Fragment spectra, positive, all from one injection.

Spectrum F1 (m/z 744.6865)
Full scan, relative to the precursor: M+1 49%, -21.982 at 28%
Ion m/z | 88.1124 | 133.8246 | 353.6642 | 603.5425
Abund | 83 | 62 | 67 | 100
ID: Ion formula probably C48H90NO4+. A better scan would help confirm this. Elutes at 19.8 min. Collision energy 30.

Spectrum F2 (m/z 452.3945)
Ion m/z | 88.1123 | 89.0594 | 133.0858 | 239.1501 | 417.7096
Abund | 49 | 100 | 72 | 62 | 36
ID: Ion formula probably C24H54NO6+. The spectrum may be mixed. Elutes at 19.9 min. Collision energy 30.

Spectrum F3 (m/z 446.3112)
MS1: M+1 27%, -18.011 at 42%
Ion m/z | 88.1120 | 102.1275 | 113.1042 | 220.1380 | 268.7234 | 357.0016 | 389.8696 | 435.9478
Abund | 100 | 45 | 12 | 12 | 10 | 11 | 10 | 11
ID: By mass alone: 102.1275 C6H16N+, 88.1120 C5H14N+. Candidate ion formulas, none certain: C23H44NO7+ (46% of fragment height). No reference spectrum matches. Elutes at 19.9 min. Collision energy 30.

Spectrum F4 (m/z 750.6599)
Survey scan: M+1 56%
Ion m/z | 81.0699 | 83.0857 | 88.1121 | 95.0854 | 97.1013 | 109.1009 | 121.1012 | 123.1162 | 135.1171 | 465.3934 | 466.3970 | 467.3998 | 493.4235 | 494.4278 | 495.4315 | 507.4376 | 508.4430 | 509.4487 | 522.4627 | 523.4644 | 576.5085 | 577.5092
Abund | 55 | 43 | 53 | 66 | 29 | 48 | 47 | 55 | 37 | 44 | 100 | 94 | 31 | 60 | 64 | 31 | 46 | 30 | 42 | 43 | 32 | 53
ann | C6H9+ | C6H11+ | - | C7H11+ | C7H13+ | C8H13+ | C9H13+ | C9H15+ | C10H15+ | C29H53O4+ | - | - | C31H57O4+ | - | - | - | - | - | - | - | C37H68O4+• | -
ID: The ion is C46H88NO6+. Class: Glycerolipids. Elutes at 19.9 min. Collision energy 30.

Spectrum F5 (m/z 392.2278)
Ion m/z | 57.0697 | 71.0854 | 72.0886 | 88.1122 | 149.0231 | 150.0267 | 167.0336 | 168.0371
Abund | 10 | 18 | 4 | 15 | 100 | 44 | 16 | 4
ann | C4H9+ | C5H11+ | - | - | C8H5O3+ | - | C8H7O4+ | -
ID: Ion formula probably C18H34NO8+. This spectrum alone may not be enough to confirm it. The spectrum may be mixed. Elutes at 19.8 min. Collision energy 30.

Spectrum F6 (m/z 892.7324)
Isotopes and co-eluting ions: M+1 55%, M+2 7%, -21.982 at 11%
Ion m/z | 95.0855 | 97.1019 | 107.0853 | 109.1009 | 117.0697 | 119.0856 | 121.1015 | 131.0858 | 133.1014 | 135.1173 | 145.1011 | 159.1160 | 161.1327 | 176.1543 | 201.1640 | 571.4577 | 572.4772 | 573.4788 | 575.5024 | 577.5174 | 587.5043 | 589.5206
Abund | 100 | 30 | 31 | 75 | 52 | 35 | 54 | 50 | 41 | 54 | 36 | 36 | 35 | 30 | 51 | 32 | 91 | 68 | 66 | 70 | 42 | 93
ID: By mass alone: 145.1011 C11H13+, 131.0858 C10H11+, 119.0856 C9H11+, 117.0697 C9H9+, 109.1009 C8H13+, 107.0853 C8H11+, 95.0855 C7H11+. Formula: undetermined. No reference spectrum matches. Elutes at 19.9 min. Collision energy 30.

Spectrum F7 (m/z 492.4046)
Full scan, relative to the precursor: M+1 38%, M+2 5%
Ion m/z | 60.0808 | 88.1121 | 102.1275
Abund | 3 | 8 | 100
ann | - | C5H14N+ | C6H16N+
ID: Ion formula probably C30H54NO4+. Elutes at 19.9 min. Collision energy 30.

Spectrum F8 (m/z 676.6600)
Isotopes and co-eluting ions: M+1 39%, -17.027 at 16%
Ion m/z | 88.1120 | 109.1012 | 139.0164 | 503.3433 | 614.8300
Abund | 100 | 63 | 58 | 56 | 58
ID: Ion formula probably C44H86NO3+. Elutes at 19.8 min. Collision energy 30.

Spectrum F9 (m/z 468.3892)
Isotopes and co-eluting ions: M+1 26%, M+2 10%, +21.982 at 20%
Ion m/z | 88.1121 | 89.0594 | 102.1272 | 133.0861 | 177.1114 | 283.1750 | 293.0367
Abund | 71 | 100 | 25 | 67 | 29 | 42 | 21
ann | - | - | - | - | - | C12H27O7+ | -
ID: Ion formula probably C24H54NO7+. Class: Organooxygen compounds. Elutes at 19.8 min. Collision energy 30.

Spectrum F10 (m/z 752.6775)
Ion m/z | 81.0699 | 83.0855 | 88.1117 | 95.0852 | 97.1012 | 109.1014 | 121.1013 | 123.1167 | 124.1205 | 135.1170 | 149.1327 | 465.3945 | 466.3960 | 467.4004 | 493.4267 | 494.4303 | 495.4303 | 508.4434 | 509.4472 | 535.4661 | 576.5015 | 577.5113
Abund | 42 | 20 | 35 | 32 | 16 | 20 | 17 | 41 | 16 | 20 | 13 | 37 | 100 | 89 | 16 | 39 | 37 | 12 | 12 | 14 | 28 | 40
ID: Ion formula probably C46H90NO6+. A better scan would help confirm this. Elutes at 19.8 min. Collision energy 30.

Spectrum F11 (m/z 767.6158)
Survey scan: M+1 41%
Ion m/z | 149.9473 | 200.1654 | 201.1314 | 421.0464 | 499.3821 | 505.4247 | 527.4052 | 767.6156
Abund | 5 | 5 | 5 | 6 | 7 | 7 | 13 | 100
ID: Ion formula probably C47H84NaO6+. Elutes at 19.9 min. Collision energy 30.

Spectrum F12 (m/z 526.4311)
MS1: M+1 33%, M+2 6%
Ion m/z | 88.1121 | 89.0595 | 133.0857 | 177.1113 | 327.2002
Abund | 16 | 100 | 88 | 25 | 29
ann | - | - | - | - | C14H31O8+
ID: C27H60NO8+; most likely C27H56O8 as [M+NH4]+. No structure assigned. Class: Organooxygen compounds. Elutes at 19.9 min. Collision energy 30.
Chance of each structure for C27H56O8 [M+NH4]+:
CCCCCCCCCCCCCOCCOCCOCCOCCOCCOCCOCCO: 0.26
CCCCCCCCCCCC(C)OCCOCCOCCOCCOCCOCCOCCO (in silico): 0.06
something else: 0.68

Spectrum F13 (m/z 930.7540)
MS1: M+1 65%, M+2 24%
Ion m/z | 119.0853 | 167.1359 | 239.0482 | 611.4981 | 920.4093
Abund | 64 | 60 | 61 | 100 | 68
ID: Ion formula probably C60H100NO6+. Elutes at 19.8 min. Collision energy 30.

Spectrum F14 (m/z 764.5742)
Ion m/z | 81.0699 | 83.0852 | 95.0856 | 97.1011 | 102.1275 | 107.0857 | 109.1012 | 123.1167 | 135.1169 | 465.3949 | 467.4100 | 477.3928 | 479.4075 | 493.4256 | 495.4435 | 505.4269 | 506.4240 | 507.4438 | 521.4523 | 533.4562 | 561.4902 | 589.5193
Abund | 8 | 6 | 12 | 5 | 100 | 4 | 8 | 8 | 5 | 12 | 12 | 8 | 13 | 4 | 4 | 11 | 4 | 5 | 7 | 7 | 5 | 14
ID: By mass alone: 123.1167 C9H15+, 109.1012 C8H13+, 102.1275 C6H16N+, 97.1011 C7H13+, 95.0856 C7H11+, 83.0852 C6H11+, 81.0699 C6H9+. Formula: undetermined. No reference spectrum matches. The spectrum may be mixed. Elutes at 19.9 min. Collision energy 30.

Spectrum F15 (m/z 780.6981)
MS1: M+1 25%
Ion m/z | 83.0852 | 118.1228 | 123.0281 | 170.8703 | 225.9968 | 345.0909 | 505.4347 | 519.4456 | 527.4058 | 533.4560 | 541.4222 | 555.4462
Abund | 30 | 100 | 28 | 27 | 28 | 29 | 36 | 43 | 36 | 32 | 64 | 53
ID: Ion formula probably C48H92NO6+. The selected precursor is its M+2 isotope peak. Elutes at 19.9 min. Collision energy 30.

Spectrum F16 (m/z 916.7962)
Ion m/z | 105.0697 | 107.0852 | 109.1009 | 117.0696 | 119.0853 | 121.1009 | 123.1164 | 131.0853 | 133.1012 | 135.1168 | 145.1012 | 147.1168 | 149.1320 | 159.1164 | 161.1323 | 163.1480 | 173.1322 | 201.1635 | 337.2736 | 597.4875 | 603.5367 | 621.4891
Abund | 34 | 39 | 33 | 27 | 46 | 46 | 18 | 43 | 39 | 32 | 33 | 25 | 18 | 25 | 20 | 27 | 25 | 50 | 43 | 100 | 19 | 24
ann | C8H9+ | C8H11+ | C8H13+ | C9H9+ | C9H11+ | C9H13+ | C9H15+ | C10H11+ | C10H13+ | C10H15+ | C11H13+ | C11H15+ | C11H17+ | C12H15+ | C12H17+ | C12H19+ | C13H17+ | C15H21+ | C21H37O3+ | - | - | -
ID: Ion formula probably C57H106NO7+. The spectrum may be mixed. Elutes at 19.9 min. Collision energy 30.

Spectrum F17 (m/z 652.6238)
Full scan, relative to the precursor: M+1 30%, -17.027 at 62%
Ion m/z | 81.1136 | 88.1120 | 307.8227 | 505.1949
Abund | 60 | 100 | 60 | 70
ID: Ion formula probably C41H82NO4+. Some main peaks are unassigned, so the spectrum may be mixed. Elutes at 19.9 min. Collision energy 30.

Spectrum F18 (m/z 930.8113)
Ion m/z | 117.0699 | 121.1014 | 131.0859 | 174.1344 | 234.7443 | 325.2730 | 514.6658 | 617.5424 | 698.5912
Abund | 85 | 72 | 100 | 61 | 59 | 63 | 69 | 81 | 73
ann | C9H9+ | C9H13+ | C10H11+ | - | - | C20H37O3+ | - | - | C41H80NO7+
ID: Ion formula probably C58H108NO7+. Class: Glycerolipids. A better scan would help confirm this. The spectrum may be mixed. Elutes at 19.9 min. Collision energy 30.

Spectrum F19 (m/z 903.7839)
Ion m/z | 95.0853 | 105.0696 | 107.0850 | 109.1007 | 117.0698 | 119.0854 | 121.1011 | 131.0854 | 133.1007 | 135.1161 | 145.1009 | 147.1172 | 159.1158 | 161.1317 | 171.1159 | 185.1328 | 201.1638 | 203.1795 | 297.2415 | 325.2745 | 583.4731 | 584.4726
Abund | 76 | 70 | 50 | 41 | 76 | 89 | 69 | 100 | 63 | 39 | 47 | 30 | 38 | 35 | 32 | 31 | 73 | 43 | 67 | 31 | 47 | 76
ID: Ion formula probably C56H104NO7+. The spectrum may be mixed. Elutes at 19.9 min. Collision energy 30.

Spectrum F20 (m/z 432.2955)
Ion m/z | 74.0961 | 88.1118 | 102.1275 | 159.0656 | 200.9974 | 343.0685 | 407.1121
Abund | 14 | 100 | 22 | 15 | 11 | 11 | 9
ann | C4H12N+ | C5H14N+ | C6H16N+ | C7H11O4+ | - | - | -
ID: Ion formula probably C22H42NO7+. The spectrum may be mixed. Elutes at 19.9 min. Collision energy 30.
Chance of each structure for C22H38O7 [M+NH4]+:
Ascorbyl palmitate, CCCCCCCCCCCCCCCC(=O)OCC(O)C1OC(=O)C(O)=C1O: 0.14
something else: 0.86

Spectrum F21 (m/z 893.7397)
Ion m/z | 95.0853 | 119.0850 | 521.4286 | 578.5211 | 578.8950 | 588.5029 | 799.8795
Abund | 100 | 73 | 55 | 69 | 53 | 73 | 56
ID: Ion formula probably C57H98NO6+. The selected precursor is its M+1 isotope peak. The spectrum may be mixed. Elutes at 19.8 min. Collision energy 30.

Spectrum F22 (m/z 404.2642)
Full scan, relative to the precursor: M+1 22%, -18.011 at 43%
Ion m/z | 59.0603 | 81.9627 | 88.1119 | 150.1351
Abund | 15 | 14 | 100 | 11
ann | - | - | C5H14N+ | -
ID: Ion formula probably C20H38NO7+. A better scan would help confirm this. Elutes at 19.8 min. Collision energy 30.

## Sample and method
Sample origin: Caenorhabditis elegans
MS platform: Thermo Orbitrap ID-X Tribrid
Material: whole worms (day 1 adults)
Time: day 1 adult
Genotype: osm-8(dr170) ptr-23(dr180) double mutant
Method: positive mode lipidomics, C18
Medium: NGM plates with OP50, 51 mM NaCl
This injection: sample source: C.Elegans tissue
Title: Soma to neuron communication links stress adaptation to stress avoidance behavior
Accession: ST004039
